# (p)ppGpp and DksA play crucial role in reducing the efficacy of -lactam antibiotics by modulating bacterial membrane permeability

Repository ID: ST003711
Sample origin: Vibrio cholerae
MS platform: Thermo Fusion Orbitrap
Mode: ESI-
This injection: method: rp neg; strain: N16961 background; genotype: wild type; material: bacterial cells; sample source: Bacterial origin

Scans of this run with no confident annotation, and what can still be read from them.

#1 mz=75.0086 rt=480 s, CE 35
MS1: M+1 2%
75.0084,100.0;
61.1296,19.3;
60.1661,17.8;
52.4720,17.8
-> Tentative composition C2H3O3-. This scan alone may not settle the call.

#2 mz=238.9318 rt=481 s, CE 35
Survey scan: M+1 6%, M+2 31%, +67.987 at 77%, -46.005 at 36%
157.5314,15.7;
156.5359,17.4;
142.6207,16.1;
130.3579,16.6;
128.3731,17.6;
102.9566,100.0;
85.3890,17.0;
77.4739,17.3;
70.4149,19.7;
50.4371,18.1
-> Probably not a sample metabolite as such: salt cluster ion, C3H3O6ClNa3-. This scan alone may not settle the call. (p = 0.93)

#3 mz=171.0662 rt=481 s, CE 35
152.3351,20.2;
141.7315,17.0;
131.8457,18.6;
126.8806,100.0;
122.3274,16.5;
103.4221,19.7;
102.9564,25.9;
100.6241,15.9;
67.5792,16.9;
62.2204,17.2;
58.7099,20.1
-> Tentative composition C8H11O4-. Much of the strong signal is not assigned to this ion. The spectrum may be mixed.

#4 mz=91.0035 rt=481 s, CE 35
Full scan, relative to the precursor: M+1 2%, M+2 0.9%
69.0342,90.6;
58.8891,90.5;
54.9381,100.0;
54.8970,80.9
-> Reads as inorganic or metal-containing ion. (p = 0.65)

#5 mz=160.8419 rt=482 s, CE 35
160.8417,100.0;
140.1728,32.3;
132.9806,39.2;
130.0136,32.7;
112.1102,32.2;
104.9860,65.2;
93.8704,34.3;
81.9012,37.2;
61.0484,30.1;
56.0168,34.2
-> Reads as inorganic or metal-containing ion. This scan alone may not settle the call. (p = 0.78)

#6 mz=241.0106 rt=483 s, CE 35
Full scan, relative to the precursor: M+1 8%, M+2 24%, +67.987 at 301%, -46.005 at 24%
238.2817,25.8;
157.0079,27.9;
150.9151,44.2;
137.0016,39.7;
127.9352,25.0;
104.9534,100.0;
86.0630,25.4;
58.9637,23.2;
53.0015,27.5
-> Composition C6H4F7O2-; not identified further. This scan alone may not settle the call. Much of the strong signal is not assigned to this ion.

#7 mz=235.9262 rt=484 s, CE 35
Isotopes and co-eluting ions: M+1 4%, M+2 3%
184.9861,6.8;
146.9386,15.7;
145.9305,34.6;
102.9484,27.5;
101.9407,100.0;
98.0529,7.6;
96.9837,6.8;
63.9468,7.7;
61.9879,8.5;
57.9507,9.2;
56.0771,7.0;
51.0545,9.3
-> Reads as inorganic or metal-containing ion. (p = 0.80)

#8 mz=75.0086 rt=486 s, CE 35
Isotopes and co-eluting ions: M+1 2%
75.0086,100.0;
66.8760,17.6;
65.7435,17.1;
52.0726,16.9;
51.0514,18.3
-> Tentative composition C2H3O3-. This scan alone may not settle the call.

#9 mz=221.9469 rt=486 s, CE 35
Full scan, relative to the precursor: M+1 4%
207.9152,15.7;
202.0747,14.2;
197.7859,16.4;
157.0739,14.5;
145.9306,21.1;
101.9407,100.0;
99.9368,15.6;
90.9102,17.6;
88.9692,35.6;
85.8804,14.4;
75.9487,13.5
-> Reads as inorganic or metal-containing ion. (p = 0.65)

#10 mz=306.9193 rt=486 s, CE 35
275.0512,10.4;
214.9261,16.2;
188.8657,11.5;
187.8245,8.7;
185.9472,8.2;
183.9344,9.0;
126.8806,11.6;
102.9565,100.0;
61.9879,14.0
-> Reads as inorganic or metal-containing ion. (p = 0.80) The spectrum may be mixed.

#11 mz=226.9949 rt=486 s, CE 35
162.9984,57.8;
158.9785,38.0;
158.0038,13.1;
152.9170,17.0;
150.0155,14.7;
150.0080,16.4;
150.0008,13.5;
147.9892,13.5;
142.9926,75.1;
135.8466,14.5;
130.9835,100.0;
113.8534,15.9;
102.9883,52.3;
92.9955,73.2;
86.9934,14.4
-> Tentative composition C5H2F7O2-. This spectrum alone may not be enough to confirm it. Much of the strong signal is not assigned to this ion. The spectrum may be mixed.

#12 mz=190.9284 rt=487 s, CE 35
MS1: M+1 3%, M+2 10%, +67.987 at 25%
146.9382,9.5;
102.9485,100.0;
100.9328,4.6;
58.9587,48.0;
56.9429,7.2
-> Reads as inorganic or metal-containing ion. (p = 0.80)

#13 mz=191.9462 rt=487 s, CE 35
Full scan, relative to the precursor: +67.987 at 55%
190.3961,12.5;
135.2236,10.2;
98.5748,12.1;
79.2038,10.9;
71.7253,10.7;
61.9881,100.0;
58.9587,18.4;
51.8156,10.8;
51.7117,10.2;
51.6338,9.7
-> Reads as inorganic or metal-containing ion. This scan alone may not settle the call. (p = 0.78)

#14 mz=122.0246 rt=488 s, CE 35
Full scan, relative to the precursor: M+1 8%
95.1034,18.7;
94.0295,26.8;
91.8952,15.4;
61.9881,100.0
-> Losses from the precursor: CO to 94.0295. Tentative composition C6H4NO2-. This scan alone may not settle the call. Much of the strong signal is not assigned to this ion.

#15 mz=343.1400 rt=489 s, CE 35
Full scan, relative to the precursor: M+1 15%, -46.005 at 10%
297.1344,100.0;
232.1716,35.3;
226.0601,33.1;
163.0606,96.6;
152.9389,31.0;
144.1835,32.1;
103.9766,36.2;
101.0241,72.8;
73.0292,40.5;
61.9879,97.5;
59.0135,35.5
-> Losses from the precursor: CH2O2 to 297.1344. Tentative composition C16H23O8-. This scan alone may not settle the call. (p = 0.83)

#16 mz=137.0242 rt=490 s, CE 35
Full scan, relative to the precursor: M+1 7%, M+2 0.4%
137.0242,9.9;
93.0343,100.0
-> Losses from the precursor: CO2 to 93.0343. [M-H]- of C7H6O3; best candidate, uncertain: Salicylic acid, O=C(O)c1ccccc1O. (p = 0.54).
Structure candidates for C7H6O3 [M-H]-, most likely first: Salicylic acid, O=C(O)c1ccccc1O: 0.54; 4-Hydroxybenzoic acid, O=C(O)c1ccc(O)cc1: 0.13; 5-oxocyclohexa-1,3-diene-1-carboxylic acid, O=C1C=CC=C(C(=O)O)C1: 0.04; something else: 0.29

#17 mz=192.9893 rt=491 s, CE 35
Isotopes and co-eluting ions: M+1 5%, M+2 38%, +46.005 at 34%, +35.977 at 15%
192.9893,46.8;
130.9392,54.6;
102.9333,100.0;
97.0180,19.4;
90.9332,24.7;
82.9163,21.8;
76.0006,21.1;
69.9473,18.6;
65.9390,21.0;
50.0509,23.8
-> Reads as inorganic or metal-containing ion. (p = 0.65)

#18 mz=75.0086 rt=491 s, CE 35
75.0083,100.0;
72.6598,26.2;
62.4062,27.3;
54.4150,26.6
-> Tentative composition C2H3O3-. This scan alone may not settle the call.

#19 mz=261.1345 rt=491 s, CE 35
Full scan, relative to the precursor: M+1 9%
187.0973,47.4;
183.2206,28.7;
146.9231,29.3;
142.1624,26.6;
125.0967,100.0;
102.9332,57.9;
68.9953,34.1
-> Fragment formulas: 187.0973 C9H15O4-, 125.0967 C8H13O-. Composition C12H21O6-; not identified further. Much of the strong signal is not assigned to this ion.

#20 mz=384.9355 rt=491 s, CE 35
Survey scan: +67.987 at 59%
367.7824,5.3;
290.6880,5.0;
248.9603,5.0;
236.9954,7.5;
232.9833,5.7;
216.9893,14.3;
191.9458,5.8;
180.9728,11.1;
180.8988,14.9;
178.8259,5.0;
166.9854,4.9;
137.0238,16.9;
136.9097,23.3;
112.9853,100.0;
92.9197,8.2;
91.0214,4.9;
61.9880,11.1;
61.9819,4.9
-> Reads as inorganic or metal-containing ion. (p = 0.80)

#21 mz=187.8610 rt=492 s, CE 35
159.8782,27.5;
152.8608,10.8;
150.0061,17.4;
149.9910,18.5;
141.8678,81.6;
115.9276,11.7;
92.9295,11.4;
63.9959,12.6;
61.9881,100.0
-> Reads as inorganic or metal-containing ion. (p = 0.80)

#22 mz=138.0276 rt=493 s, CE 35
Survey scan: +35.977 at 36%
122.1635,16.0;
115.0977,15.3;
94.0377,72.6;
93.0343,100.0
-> Losses from the precursor: CO2 to 94.0377. Composition C7H5O3-; not identified further. What was isolated is the M+1 isotope of that ion.

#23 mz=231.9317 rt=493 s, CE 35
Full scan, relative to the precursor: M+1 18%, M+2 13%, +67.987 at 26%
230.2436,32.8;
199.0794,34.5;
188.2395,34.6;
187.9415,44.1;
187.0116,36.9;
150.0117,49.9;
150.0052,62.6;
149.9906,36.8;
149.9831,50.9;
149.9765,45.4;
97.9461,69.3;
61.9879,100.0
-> Reads as inorganic or metal-containing ion. This scan alone may not settle the call. (p = 0.78)

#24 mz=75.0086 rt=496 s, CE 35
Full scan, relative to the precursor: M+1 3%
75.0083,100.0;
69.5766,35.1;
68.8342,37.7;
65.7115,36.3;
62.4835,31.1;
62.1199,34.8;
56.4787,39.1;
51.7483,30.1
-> Tentative composition C2H3O3-. This scan alone may not settle the call. Much of the strong signal is not assigned to this ion.

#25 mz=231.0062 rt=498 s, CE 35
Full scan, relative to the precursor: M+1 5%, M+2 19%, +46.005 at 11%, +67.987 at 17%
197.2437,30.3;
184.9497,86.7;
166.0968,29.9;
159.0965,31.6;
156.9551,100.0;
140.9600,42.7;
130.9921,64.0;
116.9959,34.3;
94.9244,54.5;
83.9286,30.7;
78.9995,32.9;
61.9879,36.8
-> Reads as inorganic or metal-containing ion. This scan alone may not settle the call. (p = 0.78)
